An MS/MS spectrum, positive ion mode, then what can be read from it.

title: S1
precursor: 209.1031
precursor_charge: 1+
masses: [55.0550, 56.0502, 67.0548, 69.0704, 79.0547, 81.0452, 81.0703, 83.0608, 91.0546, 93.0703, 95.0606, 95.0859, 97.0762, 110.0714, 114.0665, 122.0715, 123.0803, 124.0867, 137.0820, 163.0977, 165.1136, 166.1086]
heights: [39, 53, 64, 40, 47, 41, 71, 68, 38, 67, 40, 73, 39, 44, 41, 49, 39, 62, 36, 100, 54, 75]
ion: ["C4H7+ (loss of C5H6N4O2)", "C3H6N+ (loss of C6H7N3O2)", "C5H7+ (loss of C4H6N4O2)", "C5H9+ (loss of C4H4N4O2)", "C6H7+ (loss of C3H6N4O2)", "C4H5N2+ (loss of C5H8N2O2)", "C6H9+ (loss of C3H4N4O2)", "C4H7N2+ (loss of C5H6N2O2)", "C7H7+ (loss of C2H6N4O2)", "C7H9+ (loss of C2H4N4O2)", "C5H7N2+ (loss of C4H6N2O2)", "C7H11+ (loss of C2H2N4O2)", "C5H9N2+ (loss of C4H4N2O2)", "C5H8N3+ (loss of C4H5NO2)", "C4H8N3O+ (loss of C5H5NO)", "C6H8N3+ (loss of C3H5NO2)", null, "C6H10N3+ (loss of C3H3NO2)", "C6H9N4+ (loss of C3H4O2)", "C8H11N4+ (loss of CH2O2)", "C8H13N4+ (loss of CO2)", null]
Result: Ion formula C9H13N4O2+; adduct and structure open. A better scan would help confirm this. RT = 305 s.
Possible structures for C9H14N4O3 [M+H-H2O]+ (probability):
  Carnosine, NCCC(=O)NC(Cc1cnc[nH]1)C(=O)O (0.20)
  something else (0.80)

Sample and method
Source: Mus musculus
Acquired on: Q Exactive
Extract: methanol-water (1:1)
Treatment: carnitine
Latitude and longitude as deposited: 35.19 N, 97.44 W
Material: heart slices
Method: C8 column, positive mode, Q Exactive
Dataset: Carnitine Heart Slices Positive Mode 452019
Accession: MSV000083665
